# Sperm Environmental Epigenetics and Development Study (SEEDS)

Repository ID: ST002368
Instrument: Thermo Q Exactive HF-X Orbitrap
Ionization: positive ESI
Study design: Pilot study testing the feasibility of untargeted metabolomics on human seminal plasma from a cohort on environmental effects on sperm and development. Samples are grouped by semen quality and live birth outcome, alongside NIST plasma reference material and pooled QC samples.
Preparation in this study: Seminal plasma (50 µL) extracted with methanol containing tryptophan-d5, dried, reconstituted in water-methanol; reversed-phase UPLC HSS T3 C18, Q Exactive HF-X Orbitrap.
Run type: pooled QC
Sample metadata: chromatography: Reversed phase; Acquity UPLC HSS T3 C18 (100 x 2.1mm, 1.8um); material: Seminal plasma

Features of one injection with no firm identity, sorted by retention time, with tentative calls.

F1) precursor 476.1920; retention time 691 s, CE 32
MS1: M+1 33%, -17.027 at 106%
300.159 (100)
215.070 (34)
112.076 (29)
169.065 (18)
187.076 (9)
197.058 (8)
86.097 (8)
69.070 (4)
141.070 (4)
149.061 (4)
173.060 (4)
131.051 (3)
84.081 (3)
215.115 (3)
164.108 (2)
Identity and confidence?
C24H30NO9+; most likely C24H29NO9 as [M+H]+. No structure assigned.
Assigned peaks: 69.070 = C5H9+; 86.097 = C5H12N+; 112.076 = C6H10NO+; 169.065 = C12H9O+; 187.076 = C12H11O2+; 215.070 = C13H11O3+; 300.159 = C18H22NO3+ (loss of C6H8O6)

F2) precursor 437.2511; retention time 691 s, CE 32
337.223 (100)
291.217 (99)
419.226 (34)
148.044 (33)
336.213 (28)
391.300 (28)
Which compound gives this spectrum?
Tentatively Ascorbyl palmitate, CCCCCCCCCCCCCCCC(=O)OCC(O)C1OC(=O)C(O)=C1O or a related isomer (C22H38O7, [M+Na]+). The spectrum may be mixed.
Assigned peaks: 291.217 = C15H31O5+ (loss of C7H7NaO2); 337.223 = C16H33O7+ (loss of C6H5Na)

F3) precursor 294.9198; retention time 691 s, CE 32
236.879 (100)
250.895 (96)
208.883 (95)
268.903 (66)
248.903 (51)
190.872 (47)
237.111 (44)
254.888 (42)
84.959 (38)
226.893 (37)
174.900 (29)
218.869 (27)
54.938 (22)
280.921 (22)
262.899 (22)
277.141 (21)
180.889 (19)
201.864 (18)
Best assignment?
Likely inorganic or metal-containing ion. The spectrum may be mixed.

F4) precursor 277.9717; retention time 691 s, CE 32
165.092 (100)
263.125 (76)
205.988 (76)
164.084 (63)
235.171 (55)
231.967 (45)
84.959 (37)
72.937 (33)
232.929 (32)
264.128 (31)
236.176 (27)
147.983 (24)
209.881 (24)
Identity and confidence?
Likely inorganic or metal-containing ion. A better scan would help confirm this.

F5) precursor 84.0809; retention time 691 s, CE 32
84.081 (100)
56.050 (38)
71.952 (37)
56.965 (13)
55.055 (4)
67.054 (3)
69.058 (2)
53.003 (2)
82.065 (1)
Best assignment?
Composition C5H10N+; not identified further. A better scan would help confirm this. The spectrum may be mixed.

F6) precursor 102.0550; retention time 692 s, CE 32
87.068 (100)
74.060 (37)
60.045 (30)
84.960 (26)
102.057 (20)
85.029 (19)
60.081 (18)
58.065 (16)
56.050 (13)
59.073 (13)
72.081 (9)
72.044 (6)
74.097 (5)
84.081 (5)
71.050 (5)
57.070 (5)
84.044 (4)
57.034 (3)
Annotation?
C4H8NO2+; most likely C4H7NO2 as [M+H]+. No structure assigned. The spectrum may be mixed.

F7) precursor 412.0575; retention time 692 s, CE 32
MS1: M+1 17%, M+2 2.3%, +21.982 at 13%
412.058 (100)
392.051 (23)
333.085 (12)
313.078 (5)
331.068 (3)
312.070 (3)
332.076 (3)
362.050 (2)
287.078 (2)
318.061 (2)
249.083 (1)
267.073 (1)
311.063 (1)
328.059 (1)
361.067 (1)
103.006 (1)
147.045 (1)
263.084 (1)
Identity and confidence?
Likely Carboxylic acid celecoxib, NS(=O)(=O)c1ccc(-n2nc(C(F)(F)F)cc2-c2ccc(C(=O)O)cc2)cc1 (C17H12F3N3O4S, [M+H]+). Likely class: Azoles.
Chance of each structure for C17H12F3N3O4S [M+H]+: Carboxylic acid celecoxib, NS(=O)(=O)c1ccc(-n2nc(C(F)(F)F)cc2-c2ccc(C(=O)O)cc2)cc1: 0.82; not listed: 0.18
Assigned peaks: 267.073 = C16H9F2N2+ (loss of CH4FNO4S); 312.070 = C17H10F2N2O2+•; 313.078 = C17H11F2N2O2+ (loss of H2FNO2S); 318.061 = C16H13FNO3S+ (loss of CF2N2O); 331.068 = C17H10F3N2O2+ (piece *c1ccc(-n2nc(C(F)(F)F)cc2-c2ccc(C(=O)O)cc2)cc1); 332.076 = C17H11F3N2O2+•; 333.085 = C17H12F3N2O2+ (piece *c1ccc(-n2nc(C(F)(F)F)cc2-c2ccc(C(=O)O)cc2)cc1); 392.051 = C17H12F2N3O4S+ (loss of HF); 412.058 = C17H13F3N3O4S+ precursor

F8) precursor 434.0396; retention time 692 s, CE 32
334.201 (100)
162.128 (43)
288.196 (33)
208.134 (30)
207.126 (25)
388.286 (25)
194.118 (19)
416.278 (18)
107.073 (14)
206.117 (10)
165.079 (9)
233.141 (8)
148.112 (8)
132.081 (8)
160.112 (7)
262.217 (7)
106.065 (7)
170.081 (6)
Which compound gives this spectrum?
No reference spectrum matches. No confident formula. By mass alone: 170.081 C8H12NO3+, 162.128 C11H16N+, 160.112 C11H14N+, 148.112 C10H14N+, 132.081 C9H10N+, 106.065 C7H8N+. The spectrum may be mixed.
